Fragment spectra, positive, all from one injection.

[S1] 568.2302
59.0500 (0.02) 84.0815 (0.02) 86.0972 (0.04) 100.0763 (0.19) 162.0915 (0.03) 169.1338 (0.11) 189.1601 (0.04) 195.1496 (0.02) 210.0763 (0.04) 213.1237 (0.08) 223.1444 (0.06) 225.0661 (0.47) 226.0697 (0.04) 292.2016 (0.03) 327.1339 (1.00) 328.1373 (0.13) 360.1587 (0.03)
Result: Low-mass fragments fit 169.1338 C9H17N2O+, 100.0763 C5H10NO+. tR 27.6 min.

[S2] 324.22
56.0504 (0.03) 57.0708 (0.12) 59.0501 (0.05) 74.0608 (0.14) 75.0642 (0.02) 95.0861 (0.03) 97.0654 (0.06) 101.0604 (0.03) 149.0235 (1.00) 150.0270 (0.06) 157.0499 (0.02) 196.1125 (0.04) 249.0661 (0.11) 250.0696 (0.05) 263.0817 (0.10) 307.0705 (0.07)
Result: Low-mass fragments fit 97.0654 C6H9O+. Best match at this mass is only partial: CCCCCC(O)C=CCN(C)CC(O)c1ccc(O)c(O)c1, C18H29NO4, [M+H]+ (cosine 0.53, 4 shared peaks). tR 27.7 min.

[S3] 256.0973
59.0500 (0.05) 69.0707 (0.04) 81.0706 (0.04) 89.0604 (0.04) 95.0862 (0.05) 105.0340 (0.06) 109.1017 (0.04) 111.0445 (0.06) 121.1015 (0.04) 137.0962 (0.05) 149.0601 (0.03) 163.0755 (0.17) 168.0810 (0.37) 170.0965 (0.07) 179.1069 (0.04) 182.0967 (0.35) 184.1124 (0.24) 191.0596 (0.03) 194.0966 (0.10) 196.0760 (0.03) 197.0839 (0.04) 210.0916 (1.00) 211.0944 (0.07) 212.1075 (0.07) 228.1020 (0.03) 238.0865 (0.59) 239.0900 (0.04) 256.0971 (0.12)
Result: Low-mass fragments fit 170.0965 C12H12N+, 111.0445 C6H7O2+. tR 27.7 min.

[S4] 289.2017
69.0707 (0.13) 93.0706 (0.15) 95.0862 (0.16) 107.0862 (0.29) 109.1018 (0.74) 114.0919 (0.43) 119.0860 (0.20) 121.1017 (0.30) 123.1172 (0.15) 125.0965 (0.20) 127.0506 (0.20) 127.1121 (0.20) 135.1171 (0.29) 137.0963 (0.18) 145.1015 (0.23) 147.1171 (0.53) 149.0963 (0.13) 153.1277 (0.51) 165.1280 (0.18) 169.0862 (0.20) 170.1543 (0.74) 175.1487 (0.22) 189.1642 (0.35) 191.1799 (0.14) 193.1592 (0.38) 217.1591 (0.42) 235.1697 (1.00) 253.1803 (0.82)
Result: Low-mass fragments fit 170.1543 C10H20NO+, 153.1277 C10H17O+, 127.1121 C8H15O+, 125.0965 C8H13O+, 123.1172 C9H15+, 114.0919 C6H12NO+, 109.1018 C8H13+. tR 27.7 min.

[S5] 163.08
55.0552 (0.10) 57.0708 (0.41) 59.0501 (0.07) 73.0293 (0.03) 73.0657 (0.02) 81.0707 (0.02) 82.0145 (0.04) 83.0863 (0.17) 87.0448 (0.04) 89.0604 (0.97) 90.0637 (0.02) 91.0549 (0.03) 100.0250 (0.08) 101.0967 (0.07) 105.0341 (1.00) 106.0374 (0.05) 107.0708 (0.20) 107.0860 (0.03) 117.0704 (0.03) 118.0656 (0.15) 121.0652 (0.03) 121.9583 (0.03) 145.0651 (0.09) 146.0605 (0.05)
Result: Low-mass fragments fit 101.0967 C6H13O+. tR 27.7 min.

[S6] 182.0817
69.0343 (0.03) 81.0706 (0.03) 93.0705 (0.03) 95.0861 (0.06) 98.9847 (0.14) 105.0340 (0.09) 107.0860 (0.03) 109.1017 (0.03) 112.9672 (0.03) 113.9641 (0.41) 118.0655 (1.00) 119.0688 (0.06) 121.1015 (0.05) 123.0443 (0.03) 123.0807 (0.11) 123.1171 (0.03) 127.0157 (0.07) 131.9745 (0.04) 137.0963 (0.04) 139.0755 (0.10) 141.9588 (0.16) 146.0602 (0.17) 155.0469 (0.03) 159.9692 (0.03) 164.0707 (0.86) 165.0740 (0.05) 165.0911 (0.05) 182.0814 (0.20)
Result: Low-mass fragments fit 123.0807 C8H11O+, 118.0655 C8H8N+, 95.0861 C7H11+. tR 27.7 min.

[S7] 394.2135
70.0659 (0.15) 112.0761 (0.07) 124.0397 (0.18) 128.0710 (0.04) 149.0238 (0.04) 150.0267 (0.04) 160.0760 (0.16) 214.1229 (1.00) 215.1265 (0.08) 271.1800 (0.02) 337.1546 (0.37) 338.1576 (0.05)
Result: Low-mass fragments fit 124.0397 C6H6NO2+, 112.0761 C6H10NO+. tR 27.7 min.

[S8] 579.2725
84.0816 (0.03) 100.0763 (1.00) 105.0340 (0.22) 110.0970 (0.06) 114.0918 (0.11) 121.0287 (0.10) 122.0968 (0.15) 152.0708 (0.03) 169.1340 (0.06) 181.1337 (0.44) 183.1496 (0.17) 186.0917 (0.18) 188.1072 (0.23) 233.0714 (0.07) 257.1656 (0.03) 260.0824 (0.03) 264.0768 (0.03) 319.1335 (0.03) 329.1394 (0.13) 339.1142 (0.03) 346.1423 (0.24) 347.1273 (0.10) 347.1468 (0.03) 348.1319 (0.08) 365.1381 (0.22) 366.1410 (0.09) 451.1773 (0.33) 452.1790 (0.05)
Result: Low-mass fragments fit 169.1340 C9H17N2O+, 122.0968 C8H12N+, 114.0918 C6H12NO+, 110.0970 C7H12N+, 100.0763 C5H10NO+. tR 27.7 min.

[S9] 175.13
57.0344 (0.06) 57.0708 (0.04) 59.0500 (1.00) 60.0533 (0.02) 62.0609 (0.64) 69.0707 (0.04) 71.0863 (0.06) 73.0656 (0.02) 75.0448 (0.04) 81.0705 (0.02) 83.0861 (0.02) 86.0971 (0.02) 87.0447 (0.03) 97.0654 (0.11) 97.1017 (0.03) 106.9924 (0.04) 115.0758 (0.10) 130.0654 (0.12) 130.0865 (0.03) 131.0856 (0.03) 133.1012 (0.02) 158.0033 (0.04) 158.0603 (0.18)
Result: Low-mass fragments fit 115.0758 C6H11O2+. tR 27.8 min.

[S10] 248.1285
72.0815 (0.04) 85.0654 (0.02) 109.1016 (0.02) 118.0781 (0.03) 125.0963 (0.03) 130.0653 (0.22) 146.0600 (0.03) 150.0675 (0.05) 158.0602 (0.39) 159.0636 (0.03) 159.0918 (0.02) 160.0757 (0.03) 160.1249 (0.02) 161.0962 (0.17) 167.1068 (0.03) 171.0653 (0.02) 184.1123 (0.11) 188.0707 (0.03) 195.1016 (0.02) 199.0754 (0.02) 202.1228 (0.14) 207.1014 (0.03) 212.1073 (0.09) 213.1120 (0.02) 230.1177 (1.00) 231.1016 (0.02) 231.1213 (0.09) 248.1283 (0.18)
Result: Low-mass fragments fit 130.0653 C9H8N+. Commonly read as 130.0653 (indole methylene), though other structures fit. tR 27.8 min.

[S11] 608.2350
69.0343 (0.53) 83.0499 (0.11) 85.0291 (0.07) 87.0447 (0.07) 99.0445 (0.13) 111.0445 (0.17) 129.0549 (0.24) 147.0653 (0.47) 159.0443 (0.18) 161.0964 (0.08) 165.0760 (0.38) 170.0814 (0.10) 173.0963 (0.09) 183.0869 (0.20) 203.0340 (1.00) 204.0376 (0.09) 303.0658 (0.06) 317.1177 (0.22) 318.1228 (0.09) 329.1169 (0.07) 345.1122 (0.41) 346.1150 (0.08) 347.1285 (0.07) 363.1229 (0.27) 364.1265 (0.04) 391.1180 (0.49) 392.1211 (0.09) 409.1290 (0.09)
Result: Low-mass fragments fit 170.0814 C8H12NO3+, 165.0760 C6H13O5+, 147.0653 C6H11O4+, 129.0549 C6H9O3+, 111.0445 C6H7O2+, 99.0445 C5H7O2+, 87.0447 C4H7O2+. tR 27.8 min.

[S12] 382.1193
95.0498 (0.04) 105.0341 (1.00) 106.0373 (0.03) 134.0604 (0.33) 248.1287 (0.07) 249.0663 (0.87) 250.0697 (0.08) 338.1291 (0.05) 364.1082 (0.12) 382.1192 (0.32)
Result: No annotation. tR 27.8 min.

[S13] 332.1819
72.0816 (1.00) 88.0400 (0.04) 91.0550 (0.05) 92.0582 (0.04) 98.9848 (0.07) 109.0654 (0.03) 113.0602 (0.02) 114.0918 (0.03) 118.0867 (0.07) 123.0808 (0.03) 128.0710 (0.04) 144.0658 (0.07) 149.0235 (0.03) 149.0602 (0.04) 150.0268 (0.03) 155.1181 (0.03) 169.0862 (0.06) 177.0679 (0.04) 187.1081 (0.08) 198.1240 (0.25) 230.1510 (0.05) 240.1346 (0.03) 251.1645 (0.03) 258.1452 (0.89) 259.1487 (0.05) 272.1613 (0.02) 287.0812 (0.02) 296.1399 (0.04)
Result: Low-mass fragments fit 169.0862 C9H13O3+, 144.0658 C6H10NO3+, 118.0867 C5H12NO2+. tR 27.8 min.

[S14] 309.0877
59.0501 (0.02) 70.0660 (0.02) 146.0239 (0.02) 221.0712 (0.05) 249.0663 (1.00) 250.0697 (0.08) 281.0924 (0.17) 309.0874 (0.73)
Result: No confident match or formula. tR 27.8 min.

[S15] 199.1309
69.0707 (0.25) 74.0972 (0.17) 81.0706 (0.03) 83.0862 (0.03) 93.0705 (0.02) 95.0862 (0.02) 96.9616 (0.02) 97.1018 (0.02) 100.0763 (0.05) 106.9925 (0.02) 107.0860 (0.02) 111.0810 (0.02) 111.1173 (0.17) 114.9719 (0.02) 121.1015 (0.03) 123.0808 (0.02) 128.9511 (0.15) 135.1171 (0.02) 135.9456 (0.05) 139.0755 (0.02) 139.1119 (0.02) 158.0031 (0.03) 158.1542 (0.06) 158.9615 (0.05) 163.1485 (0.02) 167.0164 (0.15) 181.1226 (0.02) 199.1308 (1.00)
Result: Low-mass fragments fit 123.0808 C8H11O+. tR 27.8 min.

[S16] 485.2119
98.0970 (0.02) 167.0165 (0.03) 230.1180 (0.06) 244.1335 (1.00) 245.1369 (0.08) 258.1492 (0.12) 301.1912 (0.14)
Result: Unassigned. tR 27.8 min.

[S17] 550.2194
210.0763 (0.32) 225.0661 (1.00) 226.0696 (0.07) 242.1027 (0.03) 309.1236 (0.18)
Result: No confident match or formula. tR 27.9 min.

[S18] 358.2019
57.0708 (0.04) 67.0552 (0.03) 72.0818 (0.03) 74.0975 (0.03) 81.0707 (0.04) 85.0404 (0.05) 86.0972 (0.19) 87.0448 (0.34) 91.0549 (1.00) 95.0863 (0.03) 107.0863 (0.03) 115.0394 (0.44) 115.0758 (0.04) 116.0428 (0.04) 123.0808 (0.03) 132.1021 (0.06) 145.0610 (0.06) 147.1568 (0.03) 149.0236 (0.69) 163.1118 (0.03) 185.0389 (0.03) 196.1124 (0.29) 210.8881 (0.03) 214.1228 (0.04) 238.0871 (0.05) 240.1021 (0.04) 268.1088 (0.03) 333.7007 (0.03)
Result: Low-mass fragments fit 145.0610 C5H9N2O3+, 132.1021 C6H14NO2+, 115.0394 C5H7O3+. tR 27.9 min.

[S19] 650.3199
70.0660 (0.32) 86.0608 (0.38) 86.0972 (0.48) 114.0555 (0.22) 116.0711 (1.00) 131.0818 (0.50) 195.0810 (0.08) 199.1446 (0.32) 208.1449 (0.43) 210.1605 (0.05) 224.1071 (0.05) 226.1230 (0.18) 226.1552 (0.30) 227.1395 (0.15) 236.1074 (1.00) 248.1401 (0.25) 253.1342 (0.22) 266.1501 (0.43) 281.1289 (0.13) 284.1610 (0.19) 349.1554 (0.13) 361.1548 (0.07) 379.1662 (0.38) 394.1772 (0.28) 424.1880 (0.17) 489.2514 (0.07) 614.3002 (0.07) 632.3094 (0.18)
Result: Low-mass fragments fit 131.0818 C5H11N2O2+, 116.0711 C5H10NO2+, 114.0555 C5H8NO2+. tR 27.9 min.

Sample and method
Source: Aspergillus terreus
Instrument: Q Exactive
Dataset: FAC-MS A terreus
MassIVE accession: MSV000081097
